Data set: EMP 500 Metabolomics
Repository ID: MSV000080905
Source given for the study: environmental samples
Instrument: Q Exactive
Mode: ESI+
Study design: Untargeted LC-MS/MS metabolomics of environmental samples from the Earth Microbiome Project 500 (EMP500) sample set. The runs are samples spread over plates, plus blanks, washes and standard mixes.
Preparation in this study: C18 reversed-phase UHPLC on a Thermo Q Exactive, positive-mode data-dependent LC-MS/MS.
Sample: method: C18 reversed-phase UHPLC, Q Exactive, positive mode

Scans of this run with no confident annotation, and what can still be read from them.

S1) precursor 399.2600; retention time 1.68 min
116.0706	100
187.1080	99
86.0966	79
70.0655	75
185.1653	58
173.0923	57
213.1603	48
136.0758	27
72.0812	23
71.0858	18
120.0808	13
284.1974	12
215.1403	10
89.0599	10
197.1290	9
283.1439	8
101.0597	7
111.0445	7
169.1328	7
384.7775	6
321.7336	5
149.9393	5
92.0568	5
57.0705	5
C19H35N4O5+; most likely C19H34N4O5 as [M+H]+. No structure assigned. Likely class: Polypeptides.
Chance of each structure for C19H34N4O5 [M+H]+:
0.06 CCC(C)C(N)C(=O)NC(C(=O)NC(C)C(=O)N1CCCC1C(=O)O)C(C)C (in silico)
0.06 CC(C)CC(N)C(=O)NC(C(=O)NC(C)C(=O)N1CCCC1C(=O)O)C(C)C (in silico)
0.88 not listed

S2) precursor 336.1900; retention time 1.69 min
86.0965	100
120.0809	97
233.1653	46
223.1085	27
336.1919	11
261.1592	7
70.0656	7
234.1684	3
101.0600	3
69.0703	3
Tentatively Leu-Phe-Gly, CC(C)CC(N)C(=O)NC(Cc1ccccc1)C(=O)NCC(=O)O or a related isomer (C17H25N3O4, [M+H]+). Likely class: Polypeptides.
Chance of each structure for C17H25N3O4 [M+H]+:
0.38 Leu-Phe-Gly, CC(C)CC(N)C(=O)NC(Cc1ccccc1)C(=O)NCC(=O)O
0.07 Ile-Phe-Gly, CCC(C)C(N)C(=O)NC(Cc1ccccc1)C(=O)NCC(=O)O
0.55 not listed

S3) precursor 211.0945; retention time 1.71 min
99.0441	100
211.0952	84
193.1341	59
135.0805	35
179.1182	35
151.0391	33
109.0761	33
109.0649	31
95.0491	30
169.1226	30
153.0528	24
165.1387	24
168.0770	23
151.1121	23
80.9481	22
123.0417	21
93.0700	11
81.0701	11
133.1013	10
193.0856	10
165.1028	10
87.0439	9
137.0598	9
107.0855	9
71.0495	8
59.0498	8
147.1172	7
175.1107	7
Best ion formula, uncertain: C9H16NaO4+. A better scan would help confirm this.

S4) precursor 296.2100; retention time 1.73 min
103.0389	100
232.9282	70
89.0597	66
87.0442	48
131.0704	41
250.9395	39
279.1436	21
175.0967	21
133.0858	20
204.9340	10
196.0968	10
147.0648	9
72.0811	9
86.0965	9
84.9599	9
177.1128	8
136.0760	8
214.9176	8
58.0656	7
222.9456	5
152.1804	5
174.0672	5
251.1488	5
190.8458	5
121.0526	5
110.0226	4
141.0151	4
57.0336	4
Low-mass fragments fit 89.0597 C4H9O2+, 87.0442 C4H7O2+, 86.0965 C5H12N+, 72.0811 C4H10N+, 58.0656 C3H8N+.

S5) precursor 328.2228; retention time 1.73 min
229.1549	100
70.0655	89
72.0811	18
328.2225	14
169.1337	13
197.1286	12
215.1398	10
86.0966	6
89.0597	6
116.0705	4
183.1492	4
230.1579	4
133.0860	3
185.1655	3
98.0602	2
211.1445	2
Tentatively Diprotin B, CC(C)CC(NC(=O)C1CCCN1C(=O)C(N)C(C)C)C(=O)O or a related isomer (C16H29N3O4, [M+H]+). Likely class: Carboxylic acids and derivatives.
Chance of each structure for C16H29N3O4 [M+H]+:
0.30 Diprotin B, CC(C)CC(NC(=O)C1CCCN1C(=O)C(N)C(C)C)C(=O)O
0.11 CCC(C)C(NC(=O)C1CCCN1C(=O)C(N)C(C)C)C(=O)O
0.59 not listed

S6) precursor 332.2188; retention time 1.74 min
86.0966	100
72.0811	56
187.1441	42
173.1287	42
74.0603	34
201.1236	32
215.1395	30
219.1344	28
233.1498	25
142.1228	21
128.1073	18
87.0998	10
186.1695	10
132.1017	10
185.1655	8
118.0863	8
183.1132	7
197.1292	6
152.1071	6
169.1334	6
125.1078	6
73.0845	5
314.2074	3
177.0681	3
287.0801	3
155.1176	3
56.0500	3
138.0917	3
C15H30N3O5+; most likely C15H29N3O5 as [M+H]+. No structure assigned. Likely class: Polypeptides.
Chance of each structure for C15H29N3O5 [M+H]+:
0.07 Leu-Thr-Val, CC(C)CC(N)C(=O)NC(C(=O)NC(C(=O)O)C(C)C)C(C)O
0.07 Val-Thr-Leu, CC(C)CC(NC(=O)C(NC(=O)C(N)C(C)C)C(C)O)C(=O)O
0.86 not listed

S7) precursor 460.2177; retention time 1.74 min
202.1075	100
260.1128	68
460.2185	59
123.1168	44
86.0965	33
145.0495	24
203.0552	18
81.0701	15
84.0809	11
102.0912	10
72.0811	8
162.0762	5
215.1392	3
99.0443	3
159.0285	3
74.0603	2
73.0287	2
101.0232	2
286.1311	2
Best ion formula, uncertain: C21H34NO10+.
Chance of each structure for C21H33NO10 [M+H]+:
0.11 CC1(C)CC(OC(=O)CCC(=O)O)CC(C)(C)N1CCOC(=O)CCC(=O)OCC(=O)O (in silico)
0.89 not listed

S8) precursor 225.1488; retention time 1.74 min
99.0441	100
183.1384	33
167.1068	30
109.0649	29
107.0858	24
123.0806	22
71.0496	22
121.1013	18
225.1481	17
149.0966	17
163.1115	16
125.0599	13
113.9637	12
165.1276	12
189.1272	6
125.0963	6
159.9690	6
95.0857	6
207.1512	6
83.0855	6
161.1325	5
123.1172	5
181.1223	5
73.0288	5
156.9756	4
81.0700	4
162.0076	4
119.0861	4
Precursor loses C2H2O to 183.1384, C2H4O2 to 165.1276. C13H21O3+; most likely C13H20O3 as [M+H]+. No structure assigned.

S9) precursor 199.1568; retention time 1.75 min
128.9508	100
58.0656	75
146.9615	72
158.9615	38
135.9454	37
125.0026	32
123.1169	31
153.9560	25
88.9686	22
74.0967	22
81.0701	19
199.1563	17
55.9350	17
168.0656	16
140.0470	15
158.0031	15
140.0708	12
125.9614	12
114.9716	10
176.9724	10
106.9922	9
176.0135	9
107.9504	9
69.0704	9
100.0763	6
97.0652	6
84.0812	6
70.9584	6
Low-mass fragments fit 123.1169 C9H15+, 100.0763 C5H10NO+, 84.0812 C5H10N+, 74.0967 C4H12N+, 58.0656 C3H8N+.

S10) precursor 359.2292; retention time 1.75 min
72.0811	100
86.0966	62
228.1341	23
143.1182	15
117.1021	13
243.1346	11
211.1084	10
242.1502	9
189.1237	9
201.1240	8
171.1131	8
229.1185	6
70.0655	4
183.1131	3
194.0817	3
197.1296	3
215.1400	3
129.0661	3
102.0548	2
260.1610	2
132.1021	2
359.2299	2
Tentatively Leu-Gln-Val, CC(C)CC(N)C(=O)NC(CCC(N)=O)C(=O)NC(C(=O)O)C(C)C or a related isomer (C16H30N4O5, [M+H]+).
Chance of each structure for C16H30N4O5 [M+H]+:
0.07 Leu-Gln-Val, CC(C)CC(N)C(=O)NC(CCC(N)=O)C(=O)NC(C(=O)O)C(C)C
0.05 Val-Gln-Ile, CCC(C)C(NC(=O)C(CCC(N)=O)NC(=O)C(N)C(C)C)C(=O)O
0.04 Val-Gln-Leu, CC(C)CC(NC(=O)C(CCC(N)=O)NC(=O)C(N)C(C)C)C(=O)O
0.84 not listed

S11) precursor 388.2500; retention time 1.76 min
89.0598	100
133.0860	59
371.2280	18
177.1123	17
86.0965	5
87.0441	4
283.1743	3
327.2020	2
Low-mass fragments fit 133.0860 C6H13O3+, 89.0598 C4H9O2+. Formula candidates: C20H38NO4S+ (score 0.15, explains 73%).

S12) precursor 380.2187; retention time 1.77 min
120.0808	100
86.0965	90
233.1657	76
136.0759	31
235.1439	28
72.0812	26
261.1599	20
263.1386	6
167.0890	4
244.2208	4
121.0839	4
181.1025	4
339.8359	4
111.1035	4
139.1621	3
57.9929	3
Tentatively Leu-Phe-Thr, CC(C)CC(N)C(=O)NC(Cc1ccccc1)C(=O)NC(C(=O)O)C(C)O or a related isomer (C19H29N3O5, [M+H]+). Likely class: Polypeptides.
Chance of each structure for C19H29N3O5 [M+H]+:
0.22 Ile-Phe-Thr, CCC(C)C(N)C(=O)NC(Cc1ccccc1)C(=O)NC(C(=O)O)C(C)O
0.19 Leu-Phe-Thr, CC(C)CC(N)C(=O)NC(Cc1ccccc1)C(=O)NC(C(=O)O)C(C)O
0.59 not listed

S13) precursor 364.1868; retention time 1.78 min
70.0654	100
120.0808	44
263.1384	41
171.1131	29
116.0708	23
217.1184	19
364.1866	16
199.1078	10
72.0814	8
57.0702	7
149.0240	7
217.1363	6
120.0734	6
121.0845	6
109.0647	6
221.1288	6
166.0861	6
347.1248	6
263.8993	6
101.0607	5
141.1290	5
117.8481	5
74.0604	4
Likely Thr-Pro-Phe, CC(O)C(N)C(=O)N1CCCC1C(=O)NC(Cc1ccccc1)C(=O)O or a close isomer (C18H25N3O5, [M+H]+).
Chance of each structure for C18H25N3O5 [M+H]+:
0.70 Thr-Pro-Phe, CC(O)C(N)C(=O)N1CCCC1C(=O)NC(Cc1ccccc1)C(=O)O
0.30 not listed

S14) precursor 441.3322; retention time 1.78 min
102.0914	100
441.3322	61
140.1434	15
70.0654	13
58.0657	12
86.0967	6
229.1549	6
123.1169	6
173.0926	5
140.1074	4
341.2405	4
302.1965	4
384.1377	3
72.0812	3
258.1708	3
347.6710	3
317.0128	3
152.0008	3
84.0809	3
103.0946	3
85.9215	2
C24H45N2O5+; most likely C24H44N2O5 as [M+H]+. No structure assigned.

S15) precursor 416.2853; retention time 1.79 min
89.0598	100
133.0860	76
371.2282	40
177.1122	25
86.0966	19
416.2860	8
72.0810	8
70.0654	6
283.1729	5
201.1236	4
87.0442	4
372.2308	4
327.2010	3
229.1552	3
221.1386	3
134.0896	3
Precursor loses C2H7N to 371.2282. C18H42NO9+; most likely C18H38O9 as [M+NH4]+. No structure assigned. Likely class: Organooxygen compounds.
Chance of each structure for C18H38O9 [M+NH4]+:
0.41 3,6,9,12,15,18,21,24-octaoxahexacosan-1-ol, CCOCCOCCOCCOCCOCCOCCOCCOCCO
0.59 not listed
